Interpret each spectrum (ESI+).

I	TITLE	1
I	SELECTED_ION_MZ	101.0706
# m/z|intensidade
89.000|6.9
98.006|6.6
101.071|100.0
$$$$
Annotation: Ion formula C4H9N2O+; adduct and structure open. This scan alone may not settle the call. Elutes at 686 s.

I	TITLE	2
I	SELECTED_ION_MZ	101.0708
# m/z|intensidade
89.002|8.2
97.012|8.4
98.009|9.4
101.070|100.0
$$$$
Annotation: Ion formula C4H9N2O+; adduct and structure open. This scan alone may not settle the call. Elutes at 677 s.

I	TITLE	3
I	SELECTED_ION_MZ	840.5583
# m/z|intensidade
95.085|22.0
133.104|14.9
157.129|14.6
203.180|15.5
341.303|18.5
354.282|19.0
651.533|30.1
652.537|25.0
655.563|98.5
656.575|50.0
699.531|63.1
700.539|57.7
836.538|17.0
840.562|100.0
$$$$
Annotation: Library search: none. Formula: undetermined. Low-mass fragments fit 95.085 C7H11+. Elutes at 658 s.

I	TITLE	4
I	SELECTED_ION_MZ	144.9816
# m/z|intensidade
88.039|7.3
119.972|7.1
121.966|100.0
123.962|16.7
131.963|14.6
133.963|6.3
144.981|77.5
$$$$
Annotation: Reads as inorganic or metal-containing ion. Estimated probability 0.80. Elutes at 631 s.

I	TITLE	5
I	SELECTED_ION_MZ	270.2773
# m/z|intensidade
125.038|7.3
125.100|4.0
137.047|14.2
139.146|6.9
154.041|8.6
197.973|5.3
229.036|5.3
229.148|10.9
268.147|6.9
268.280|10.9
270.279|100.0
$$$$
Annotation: Best ion formula, uncertain: C17H36NO+. This scan alone may not settle the call. Elutes at 670 s.

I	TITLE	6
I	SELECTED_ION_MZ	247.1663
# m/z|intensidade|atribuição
107.061|4.7|C6H7N2+ loss of C6H12N4
107.965|5.8|
124.087|100.0|C6H10N3+ loss of C6H9N3
125.089|5.4|
148.088|11.9|
163.906|4.5|
204.988|6.3|
206.134|7.2|
247.164|34.5|C12H19N6+ precursor
$$$$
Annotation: Ion formula C12H19N6+; adduct and structure open. This scan alone may not settle the call. Estimated probability 0.97. Elutes at 691 s.

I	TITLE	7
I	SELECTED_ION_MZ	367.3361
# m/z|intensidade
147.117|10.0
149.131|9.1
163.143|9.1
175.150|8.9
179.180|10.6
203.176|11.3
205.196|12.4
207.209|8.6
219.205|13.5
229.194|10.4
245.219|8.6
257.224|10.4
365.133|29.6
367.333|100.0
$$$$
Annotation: Best ion formula, uncertain: C27H43+. This scan alone may not settle the call. Elutes at 637 s.

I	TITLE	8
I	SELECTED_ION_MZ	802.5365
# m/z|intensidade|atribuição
86.096|9.2|C5H12N+
124.999|7.3|
146.980|8.5|
184.073|100.0|
185.032|3.9|
489.236|3.7|
597.479|3.8|
619.468|20.4|
620.481|6.3|
621.581|3.5|
743.471|18.0|
744.460|8.1|C40H68NNaO8P+ loss of C4H10
800.541|3.5|
802.537|94.8|C44H78NNaO8P+ precursor
$$$$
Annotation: Best ion formula, uncertain: C44H78NNaO8P+. Estimated probability 0.87. Elutes at 638 s.

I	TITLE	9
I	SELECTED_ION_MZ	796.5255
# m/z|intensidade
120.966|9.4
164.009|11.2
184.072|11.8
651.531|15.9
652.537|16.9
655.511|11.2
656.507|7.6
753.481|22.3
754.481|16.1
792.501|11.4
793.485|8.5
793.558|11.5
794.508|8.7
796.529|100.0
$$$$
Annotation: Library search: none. Formula: undetermined. Elutes at 689 s.

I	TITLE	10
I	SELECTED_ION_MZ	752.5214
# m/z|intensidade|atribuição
86.097|5.6|C5H12N+
124.999|3.1|
146.980|9.4|
184.074|100.0|
185.073|5.1|
569.451|8.7|
577.520|8.4|C37H69O4+ loss of C3H7NNaO4P
693.453|5.4|
694.452|3.5|
749.537|4.4|
750.512|3.3|
752.524|22.9|C40H76NNaO8P+ precursor
$$$$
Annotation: Best ion formula, uncertain: C40H76NNaO8P+. This scan alone may not settle the call. Estimated probability 0.79. Elutes at 658 s.

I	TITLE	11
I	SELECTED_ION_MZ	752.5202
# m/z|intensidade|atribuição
125.001|9.2|
146.983|29.3|C4H4O4P+
184.073|100.0|C5H15NO4P+
547.448|5.9|C31H64O5P+
548.470|4.8|
569.461|19.3|
570.458|7.5|
571.417|4.6|
577.514|8.1|
578.520|5.8|
693.448|14.3|C39H66O8P+ loss of C3H9N
694.442|7.8|C38H65NO8P+ loss of C4H10
750.501|5.5|
752.524|80.3|C42H75NO8P+ precursor
$$$$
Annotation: Best ion formula, uncertain: C42H75NO8P+. Estimated probability 0.50. Elutes at 636 s.

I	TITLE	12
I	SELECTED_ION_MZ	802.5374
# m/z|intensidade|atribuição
146.980|13.0|
184.073|100.0|C5H15NO4P+
283.999|7.2|
311.254|8.9|
597.483|5.5|C32H70O7P+
598.493|5.2|C35H69NO4P+
619.470|53.4|
620.479|10.5|
621.474|4.9|
743.457|20.7|
744.468|8.8|
745.447|5.4|
800.569|6.2|
802.537|62.7|C46H77NO8P+ precursor
$$$$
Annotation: Probably PC 38:8, C46H76NO8P, as [M+H]+. Estimated probability 0.74. Elutes at 636 s.

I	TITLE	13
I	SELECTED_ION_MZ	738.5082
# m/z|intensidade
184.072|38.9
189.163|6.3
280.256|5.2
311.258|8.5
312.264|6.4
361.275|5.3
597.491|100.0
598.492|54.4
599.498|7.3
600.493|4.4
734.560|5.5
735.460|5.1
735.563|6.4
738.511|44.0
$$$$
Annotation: Ion formula C41H73NO8P+; adduct and structure open. Elutes at 620 s.

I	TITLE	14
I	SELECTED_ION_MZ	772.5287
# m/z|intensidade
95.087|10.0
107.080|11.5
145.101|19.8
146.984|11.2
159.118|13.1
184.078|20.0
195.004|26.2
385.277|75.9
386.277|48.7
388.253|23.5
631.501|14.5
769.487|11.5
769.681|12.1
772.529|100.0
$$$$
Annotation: Ion formula C45H75NO7P+; adduct and structure open. Elutes at 644 s.

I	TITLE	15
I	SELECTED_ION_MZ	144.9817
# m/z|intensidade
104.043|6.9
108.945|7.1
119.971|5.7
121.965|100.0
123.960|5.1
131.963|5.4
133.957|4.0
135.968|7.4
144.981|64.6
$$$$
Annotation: Reads as inorganic or metal-containing ion. Estimated probability 0.80. Elutes at 632 s.

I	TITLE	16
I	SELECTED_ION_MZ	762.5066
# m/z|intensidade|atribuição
120.967|14.8|C2H2O4P+
164.006|14.7|
184.073|100.0|
599.507|9.6|
621.486|36.1|
622.489|13.0|
622.506|13.4|
623.501|36.1|
624.503|16.7|
625.516|21.3|C39H70NaO4+ loss of C2H4NO4P
719.459|17.4|C39H69NaO8P+ loss of C2H5N
720.473|8.5|
760.593|13.3|
762.506|98.3|C41H74NNaO8P+ precursor
$$$$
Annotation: Best ion formula, uncertain: C41H74NNaO8P+. Class: Glycerophospholipids. Estimated probability 0.64. Elutes at 678 s.

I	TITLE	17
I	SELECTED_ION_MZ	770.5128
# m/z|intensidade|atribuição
120.965|12.0|
164.009|11.5|
184.074|11.2|C5H15NO4P+
279.268|5.1|C19H35O+
299.060|7.5|
625.521|17.9|C44H67NO+•
626.519|27.4|
629.489|8.8|
727.469|22.3|C43H68O7P+ loss of C2H5N
728.476|10.5|C43H69O7P+•
766.538|10.2|
767.533|14.1|
768.542|11.0|
770.510|100.0|C45H73NO7P+ precursor
$$$$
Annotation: Best ion formula, uncertain: C45H73NO7P+. This scan alone may not settle the call. Estimated probability 0.74. Elutes at 678 s.

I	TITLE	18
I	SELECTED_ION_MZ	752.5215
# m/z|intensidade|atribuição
86.096|6.2|C5H12N+
124.995|3.9|
146.981|31.0|
184.073|66.7|C5H15NO4P+
547.472|9.4|C35H63O4+
548.480|5.9|
549.486|4.0|C35H65O4+
569.413|4.6|
569.459|22.9|
570.458|7.5|
577.517|9.4|C37H69O4+ loss of C5H6NO4P
693.447|11.0|C39H66O8P+ loss of C3H9N
694.466|8.6|
752.517|100.0|C42H75NO8P+ precursor
$$$$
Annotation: Best ion formula, uncertain: C42H75NO8P+. Estimated probability 0.50. Elutes at 638 s.

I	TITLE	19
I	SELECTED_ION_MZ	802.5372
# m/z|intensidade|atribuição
124.999|7.5|C2H6O4P+
146.981|24.4|
166.065|4.8|C12H8N+
184.073|85.4|C5H15NO4P+
185.079|8.1|
476.319|4.1|
597.478|10.0|
597.516|4.6|
619.467|34.5|C34H68O7P+ loss of C12H9NO
620.474|24.7|
743.474|18.3|
744.455|7.3|C42H67NO8P+ loss of C4H10
760.097|3.8|
802.533|100.0|C46H77NO8P+ precursor
$$$$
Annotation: C46H77NO8P+; most likely C46H76NO8P as [M+H]+. No structure assigned. Estimated probability 0.88. Elutes at 637 s.

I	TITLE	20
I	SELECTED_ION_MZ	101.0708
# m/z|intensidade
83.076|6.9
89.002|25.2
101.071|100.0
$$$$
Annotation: Best ion formula, uncertain: C4H9N2O+. This scan alone may not settle the call. Elutes at 688 s.

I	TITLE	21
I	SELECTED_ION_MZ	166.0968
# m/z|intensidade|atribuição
83.058|9.5|
120.084|30.8|
124.087|74.5|C6H10N3+ loss of C2H2O
125.071|12.2|C6H9N2O+ loss of C2H3N
148.086|7.2|C8H10N3+ loss of H2O
149.107|11.4|
150.816|13.7|
166.098|100.0|C8H12N3O+ precursor
$$$$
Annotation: C8H12N3O+; most likely C8H11N3O as [M+H]+. No structure assigned. This scan alone may not settle the call. Estimated probability 0.86. Elutes at 662 s.
Ranked candidates for C8H11N3O [M+H]+: 0.07 N-(2,5-dimethylpyrimidin-4-yl)acetamide, CC(=O)Nc1nc(C)ncc1C (in silico); 0.03 N-(4,6-dimethylpyrimidin-2-yl)acetamide, CC(=O)Nc1nc(C)cc(C)n1; 0.90 none of these

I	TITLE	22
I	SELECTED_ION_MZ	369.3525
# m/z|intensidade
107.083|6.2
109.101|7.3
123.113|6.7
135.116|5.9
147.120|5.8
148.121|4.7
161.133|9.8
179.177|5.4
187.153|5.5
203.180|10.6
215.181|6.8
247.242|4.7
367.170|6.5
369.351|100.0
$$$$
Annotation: Best ion formula, uncertain: C27H45+. Elutes at 696 s.

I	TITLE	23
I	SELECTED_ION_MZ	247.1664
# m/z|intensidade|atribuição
124.086|100.0|C6H10N3+ loss of C6H9N3
125.091|4.9|
148.089|9.2|
149.087|4.3|
151.073|5.7|
166.099|5.1|
172.094|4.3|
189.109|5.4|
191.969|4.9|
204.991|7.3|
206.145|11.4|
247.167|27.8|C12H19N6+ precursor
$$$$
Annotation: Ion formula C12H19N6+; adduct and structure open. This scan alone may not settle the call. Estimated probability 0.97. Elutes at 694 s.

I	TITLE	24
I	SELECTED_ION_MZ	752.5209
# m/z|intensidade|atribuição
146.981|15.4|
184.072|100.0|C5H15NO4P+
547.469|4.6|C35H63O4+
548.474|4.0|
569.450|12.8|
570.458|4.6|
577.514|11.0|
578.519|6.2|
693.460|3.9|
694.439|3.4|
750.508|3.6|
752.524|42.8|C42H75NO8P+ precursor
$$$$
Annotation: A weak lead: PC 34:5, C42H74NO8P, [M+H]+. Estimated probability 0.57. Elutes at 655 s.

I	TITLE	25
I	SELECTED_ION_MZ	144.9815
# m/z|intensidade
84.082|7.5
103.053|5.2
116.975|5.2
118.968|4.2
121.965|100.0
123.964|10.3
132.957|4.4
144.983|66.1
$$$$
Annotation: Reads as inorganic or metal-containing ion. Estimated probability 0.80. Elutes at 667 s.

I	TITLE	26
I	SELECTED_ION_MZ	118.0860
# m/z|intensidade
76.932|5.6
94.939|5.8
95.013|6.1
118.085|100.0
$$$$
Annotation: Ion formula C5H12NO2+; adduct and structure open. Elutes at 682 s.

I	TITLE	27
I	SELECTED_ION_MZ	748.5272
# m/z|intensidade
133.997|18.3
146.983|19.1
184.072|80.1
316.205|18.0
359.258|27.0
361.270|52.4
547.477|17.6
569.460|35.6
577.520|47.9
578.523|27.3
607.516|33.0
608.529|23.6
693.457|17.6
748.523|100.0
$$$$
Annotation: Best ion formula, uncertain: C43H75NO7P+. Elutes at 663 s.

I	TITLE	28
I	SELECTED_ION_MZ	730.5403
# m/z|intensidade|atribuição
124.999|3.6|
146.982|3.9|
184.073|100.0|C5H15NO4P+
185.078|4.6|
544.443|3.6|
726.501|3.9|
727.494|16.0|
727.977|7.4|
728.523|11.4|
730.537|67.5|C40H77NO8P+ precursor
$$$$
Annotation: C40H77NO8P+; most likely C40H76NO8P as [M+H]+. No structure assigned. This scan alone may not settle the call. Estimated probability 0.82. Elutes at 630 s.

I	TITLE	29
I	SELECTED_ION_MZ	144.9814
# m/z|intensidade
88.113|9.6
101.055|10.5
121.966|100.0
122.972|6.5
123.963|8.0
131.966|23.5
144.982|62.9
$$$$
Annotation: Reads as inorganic or metal-containing ion. Estimated probability 0.80. Elutes at 666 s.

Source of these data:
Mass spectrometer: maXis
Run type: pooled QC
Project: CalTech murine model autism study
Repository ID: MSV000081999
